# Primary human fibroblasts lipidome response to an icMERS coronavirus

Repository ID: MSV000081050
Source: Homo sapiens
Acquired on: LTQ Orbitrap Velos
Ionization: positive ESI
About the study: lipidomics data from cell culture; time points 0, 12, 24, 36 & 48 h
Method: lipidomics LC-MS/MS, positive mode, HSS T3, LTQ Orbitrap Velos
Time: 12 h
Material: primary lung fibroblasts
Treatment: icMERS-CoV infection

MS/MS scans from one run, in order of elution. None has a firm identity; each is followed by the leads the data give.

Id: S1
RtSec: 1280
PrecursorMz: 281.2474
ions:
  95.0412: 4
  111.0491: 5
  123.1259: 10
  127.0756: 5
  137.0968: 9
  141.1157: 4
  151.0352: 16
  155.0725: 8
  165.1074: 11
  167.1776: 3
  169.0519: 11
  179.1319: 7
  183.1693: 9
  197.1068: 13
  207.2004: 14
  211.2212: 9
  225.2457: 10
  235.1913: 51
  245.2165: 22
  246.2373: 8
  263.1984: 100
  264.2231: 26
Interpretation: Ion formula C18H33O2+; adduct and structure open. This scan alone may not settle the call. Much of the strong signal is not assigned to this ion.

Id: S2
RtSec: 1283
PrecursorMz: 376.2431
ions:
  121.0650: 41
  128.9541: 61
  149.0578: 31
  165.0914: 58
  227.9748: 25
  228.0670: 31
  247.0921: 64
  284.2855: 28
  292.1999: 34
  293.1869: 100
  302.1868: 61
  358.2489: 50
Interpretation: Fragments with one fitting formula: 165.0914 C10H13O2+, 121.0650 C8H9O+.

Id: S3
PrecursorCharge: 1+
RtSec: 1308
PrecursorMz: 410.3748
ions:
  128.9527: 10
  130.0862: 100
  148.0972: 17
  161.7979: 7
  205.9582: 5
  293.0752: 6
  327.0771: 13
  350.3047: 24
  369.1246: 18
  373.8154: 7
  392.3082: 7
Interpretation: Fragments with one fitting formula: 148.0972 C6H14NO3+, 130.0862 C6H12NO2+.

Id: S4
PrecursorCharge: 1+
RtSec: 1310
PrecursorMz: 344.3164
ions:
  106.0861: 100  # C4H12NO2+
  120.1023: 1
  128.9536: 1
  255.2299: 1
  283.2633: 34  # C18H35O2+
  326.3059: 6  # C20H40NO2+
Interpretation: [M+H]+ of C20H41NO3; probably N,N-bis(2-hydroxyethyl)hexadecanamide, CCCCCCCCCCCCCCCC(=O)N(CCO)CCO or a near isomer. Class: Fatty Acyls.
Ranked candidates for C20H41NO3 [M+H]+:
- N,N-bis(2-hydroxyethyl)hexadecanamide, CCCCCCCCCCCCCCCC(=O)N(CCO)CCO, p=76%
- none of these, p=24%

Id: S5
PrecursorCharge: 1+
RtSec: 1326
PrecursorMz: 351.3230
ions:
  109.1006: 1  # C8H13+
  123.1163: 1
  127.0727: 10
  151.1487: 1
  239.1981: 23  # C11H23N6+
  333.2764: 1
  351.3228: 100  # C19H39N6+ precursor
Interpretation: C19H39N6+; most likely C19H38N6 as [M+H]+. No structure assigned.
Ranked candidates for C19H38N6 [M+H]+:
- CC(C)(C)CC(C)(C)Nc1nc(N)nc(NC(C)(C)CC(C)(C)C)n1 (in silico), p=18%
- none of these, p=82%

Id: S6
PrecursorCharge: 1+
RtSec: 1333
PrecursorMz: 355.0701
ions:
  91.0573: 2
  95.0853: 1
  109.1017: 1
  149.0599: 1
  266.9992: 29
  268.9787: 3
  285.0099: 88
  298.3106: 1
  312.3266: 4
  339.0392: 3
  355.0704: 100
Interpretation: Reads as siloxane background ion.

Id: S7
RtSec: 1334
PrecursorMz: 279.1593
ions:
  109.1014: 10  # C8H13+
  143.0018: 7
  149.0235: 100  # C8H5O3+
  153.1276: 6  # C10H17O+
  158.9220: 6
  167.1415: 8
  261.2192: 9
Interpretation: [M+H]+ of C16H22O4; a weak lead is Dibutyl phthalate, CCCCOC(=O)c1ccccc1C(=O)OCCCC or something close to it. Class: Benzene and substituted derivatives.
Ranked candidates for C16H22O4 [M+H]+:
- Dibutyl phthalate, CCCCOC(=O)c1ccccc1C(=O)OCCCC, p=50%
- Diisobutyl phthalate, CC(C)COC(=O)c1ccccc1C(=O)OCC(C)C, p=7%
- MEHP, CCCCC(CC)COC(=O)c1ccccc1C(=O)O, p=5%
- none of these, p=38%

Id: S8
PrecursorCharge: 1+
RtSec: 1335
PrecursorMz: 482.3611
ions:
  104.1068: 100  # C5H14NO+
  124.9998: 4
  133.0859: 1
  167.9799: 3
  184.0736: 21  # C5H15NO4P+
  240.0990: 1
  421.2095: 7
  482.3599: 56  # C24H53NO6P+ precursor
Interpretation: Likely the lipid LPC O-16:0 (C24H52NO6P, [M+H]+).

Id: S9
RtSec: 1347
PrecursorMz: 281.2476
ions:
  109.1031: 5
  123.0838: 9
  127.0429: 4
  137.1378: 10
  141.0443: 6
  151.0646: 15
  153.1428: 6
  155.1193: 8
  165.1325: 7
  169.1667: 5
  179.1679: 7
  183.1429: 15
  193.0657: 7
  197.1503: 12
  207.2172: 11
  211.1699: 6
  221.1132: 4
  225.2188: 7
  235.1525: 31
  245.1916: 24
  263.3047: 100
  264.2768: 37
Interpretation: Ion formula probably C18H33O2+. Much of the strong signal is not assigned to this ion.

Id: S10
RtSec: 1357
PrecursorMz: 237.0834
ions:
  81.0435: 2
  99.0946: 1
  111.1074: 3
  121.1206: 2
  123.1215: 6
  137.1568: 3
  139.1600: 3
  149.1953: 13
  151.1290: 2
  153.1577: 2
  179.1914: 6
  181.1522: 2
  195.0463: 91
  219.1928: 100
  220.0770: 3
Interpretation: Likely calcium adduct ion: CaC8H21O3S+. This scan alone may not settle the call.

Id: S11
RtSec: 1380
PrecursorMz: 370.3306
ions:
  106.0861: 100  # C4H12NO2+
  109.1015: 1
  309.2787: 27  # C20H37O2+
  352.3206: 5  # C22H42NO2+
Interpretation: Likely the lipid FA 18:1 amide of diethanolamine (C22H43NO3, [M+H]+).

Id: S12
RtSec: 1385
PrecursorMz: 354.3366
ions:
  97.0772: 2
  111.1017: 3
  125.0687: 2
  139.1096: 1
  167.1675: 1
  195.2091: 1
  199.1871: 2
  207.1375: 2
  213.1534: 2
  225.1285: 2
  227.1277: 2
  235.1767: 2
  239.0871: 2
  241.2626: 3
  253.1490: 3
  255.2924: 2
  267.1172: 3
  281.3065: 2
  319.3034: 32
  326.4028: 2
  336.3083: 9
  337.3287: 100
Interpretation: Ion formula probably C22H44NO2+. Much of the strong signal is not assigned to this ion.

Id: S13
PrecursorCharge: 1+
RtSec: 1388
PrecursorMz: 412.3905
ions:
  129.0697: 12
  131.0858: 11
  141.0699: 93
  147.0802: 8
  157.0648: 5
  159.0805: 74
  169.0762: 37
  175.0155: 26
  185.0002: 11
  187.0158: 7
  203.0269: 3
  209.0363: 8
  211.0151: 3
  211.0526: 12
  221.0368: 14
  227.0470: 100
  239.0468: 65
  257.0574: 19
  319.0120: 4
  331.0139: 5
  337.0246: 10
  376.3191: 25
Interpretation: Fragments with one fitting formula: 141.0699 C11H9+, 131.0858 C10H11+, 129.0697 C10H9+.

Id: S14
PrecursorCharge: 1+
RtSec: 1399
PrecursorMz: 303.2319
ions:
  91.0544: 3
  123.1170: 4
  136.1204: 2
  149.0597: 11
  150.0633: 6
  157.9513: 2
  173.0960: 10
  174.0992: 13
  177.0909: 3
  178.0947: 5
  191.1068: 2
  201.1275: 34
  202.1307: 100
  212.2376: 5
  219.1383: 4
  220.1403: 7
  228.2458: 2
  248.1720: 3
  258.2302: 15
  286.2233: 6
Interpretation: Ion formula probably C20H31O2+. Much of the strong signal is not assigned to this ion.

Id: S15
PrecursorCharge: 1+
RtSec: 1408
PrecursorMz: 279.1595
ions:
  90.0622: 10
  95.0851: 15  # C7H11+
  109.1012: 16  # C8H13+
  125.8565: 11
  137.1326: 11  # C10H17+
  143.9942: 11
  149.0234: 100  # C8H5O3+
  165.0193: 10
  190.9097: 9
  201.0471: 14
  241.8896: 10
  243.1743: 10
  261.2199: 11
Interpretation: C16H23O4+; most likely C16H22O4 as [M+H]+. No structure assigned. Class: Benzene and substituted derivatives. This scan alone may not settle the call.
Ranked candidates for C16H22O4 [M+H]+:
- Dibutyl phthalate, CCCCOC(=O)c1ccccc1C(=O)OCCCC, p=30%
- Diisobutyl phthalate, CC(C)COC(=O)c1ccccc1C(=O)OCC(C)C, p=5%
- none of these, p=65%

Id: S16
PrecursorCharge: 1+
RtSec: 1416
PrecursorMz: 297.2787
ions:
  91.0540: 26  # C7H7+
  93.0695: 19  # C7H9+
  95.0852: 65  # C7H11+
  97.0645: 25  # C6H9O+
  97.1009: 57  # C7H13+
  107.0855: 36  # C8H11+
  109.1011: 49  # C8H13+
  111.0805: 22  # C7H11O+
  111.1166: 39  # C8H15+
  121.1011: 56  # C9H13+
  123.1167: 25  # C9H15+
  125.0959: 22  # C8H13O+
  135.1169: 73  # C10H15+
  139.1120: 23  # C9H15O+
  149.1326: 65  # C11H17+
  153.1276: 17  # C10H17O+
  163.1480: 44  # C12H19+
  177.1637: 36
  191.1798: 16
  193.1010: 15
  247.2420: 100  # C18H31+
  265.2524: 53  # C18H33O+
Interpretation: C19H37O2+; most likely C19H36O2 as [M+H]+. No structure assigned. Class: Fatty Acyls.

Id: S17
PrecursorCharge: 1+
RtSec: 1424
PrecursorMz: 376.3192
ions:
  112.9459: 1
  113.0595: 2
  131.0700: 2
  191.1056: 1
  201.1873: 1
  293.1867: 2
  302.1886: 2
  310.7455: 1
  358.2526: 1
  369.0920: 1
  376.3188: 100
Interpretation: Ion formula probably C22H43NNaO2+. Another ion of the same compound would help confirm this.

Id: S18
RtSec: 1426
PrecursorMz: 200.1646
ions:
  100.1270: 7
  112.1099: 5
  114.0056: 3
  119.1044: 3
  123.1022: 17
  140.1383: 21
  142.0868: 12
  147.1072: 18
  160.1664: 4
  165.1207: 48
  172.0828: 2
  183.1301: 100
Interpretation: Ion formula C11H22NO2+; adduct and structure open. This scan alone may not settle the call. Much of the strong signal is not assigned to this ion.

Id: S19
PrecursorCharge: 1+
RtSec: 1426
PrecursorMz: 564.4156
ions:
  396.3006: 1
  424.2958: 7  # C26H38N3O2+
  480.3585: 54  # C30H46N3O2+
  490.3437: 1
  508.3531: 24  # C31H46N3O3+
  546.4059: 2
  564.4158: 100  # C35H54N3O3+ precursor
Interpretation: Ion formula probably C35H54N3O3+.

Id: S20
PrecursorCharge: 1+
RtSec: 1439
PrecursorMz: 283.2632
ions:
  95.0853: 7  # C7H11+
  97.0647: 3  # C6H9O+
  97.1009: 10  # C7H13+
  107.0848: 3  # C8H11+
  109.1010: 7  # C8H13+
  111.0800: 3  # C7H11O+
  111.1168: 7  # C8H15+
  114.0910: 5
  121.1008: 4  # C9H13+
  123.1170: 3  # C9H15+
  135.1167: 5  # C10H15+
  137.1326: 2  # C10H17+
  139.1120: 3  # C9H15O+
  149.1330: 6  # C11H17+
  150.1364: 2
  163.1480: 3
  164.1513: 3
  247.2430: 6  # C18H31+
  248.2453: 17
  265.2524: 18  # C18H33O+
  266.2557: 17
  283.2645: 100  # C18H35O2+ precursor
Interpretation: C18H35O2+; most likely C18H34O2 as [M+H]+. No structure assigned.

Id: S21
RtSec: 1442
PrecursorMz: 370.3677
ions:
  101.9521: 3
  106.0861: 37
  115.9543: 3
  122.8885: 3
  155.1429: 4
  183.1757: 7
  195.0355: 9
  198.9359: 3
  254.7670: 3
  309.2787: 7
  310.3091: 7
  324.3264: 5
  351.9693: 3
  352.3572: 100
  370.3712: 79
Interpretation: Neutral losses: H2O to 352.3572. Formula candidates: C23H48NO2+ 0.96. Top candidate: [M+H]+ of C23H47NO2. Assuming C23H48NO2+: peaks explained: 352.3572 C23H46NO+, 324.3264 C21H42NO+, 310.3091 C20H40NO+, 155.1429 C10H19O+, 106.0861 C4H12NO2+.

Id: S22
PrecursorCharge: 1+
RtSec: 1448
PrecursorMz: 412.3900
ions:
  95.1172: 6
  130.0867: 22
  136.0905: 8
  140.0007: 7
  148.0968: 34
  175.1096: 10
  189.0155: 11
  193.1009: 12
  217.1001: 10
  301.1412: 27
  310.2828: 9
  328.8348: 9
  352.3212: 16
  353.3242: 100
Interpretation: Fragments with one fitting formula: 148.0968 C6H14NO3+, 130.0867 C6H12NO2+.
